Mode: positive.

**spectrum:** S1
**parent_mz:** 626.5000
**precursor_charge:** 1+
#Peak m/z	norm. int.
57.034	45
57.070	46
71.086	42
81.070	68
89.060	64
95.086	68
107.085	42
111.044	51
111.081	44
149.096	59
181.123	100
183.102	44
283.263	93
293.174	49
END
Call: C36H68NO7+; most likely C36H64O7 as [M+NH4]+. No structure assigned. Elutes at 6.6 min.
Possible structures for C36H64O7 [M+NH4]+ (probability): CCCCCCCCCCCC=CCCC(O)C(O)CCC(O)C1CCC(CCCCCC(O)CC2=CC(C)OC2=O)O1 (0.05) | CCCCCCCCCCCCCCC1OCOC1CCC(O)C1CCC(CCCCCC(O)CC2=CC(C)OC2=O)O1 (0.04) | CCCCCCCCCCCCCCC(O)C1CCC(C2CCC(CCCCCC(O)CC3=CC(C)OC3=O)O2)OCO1 (0.04) | CCCCCCCCCCCCC1OCOC(CCCCC(O)CCCCCC(O)CC2=CC(C)OC2=O)C2CCC1O2 (0.03) | something else (0.84)
Peaks: 57.034: C3H5O+ | 57.070: C4H9+ | 71.086: C5H11+ | 81.070: C6H9+ | 95.086: C7H11+ | 107.085: C8H11+ | 111.044: C6H7O2+ | 111.081: C7H11O+ | 149.096: C10H13O+ | 181.123: C11H17O2+ | 183.102: C10H15O3+ | 283.263: C18H35O2+ | 293.174: C17H25O4+

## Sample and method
Species: Homo sapiens
Acquired on: Q Exactive
Preparation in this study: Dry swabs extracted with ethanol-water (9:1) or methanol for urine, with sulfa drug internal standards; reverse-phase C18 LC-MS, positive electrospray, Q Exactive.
Clinical group: healthy
Method: C18 positive ESI, Q Exactive
Extract: ethanol-water (9:1)
Material: oral cavity
Study: Amerindians UrbanizationGradient
Keywords: feces, urine, skin, urban
MassIVE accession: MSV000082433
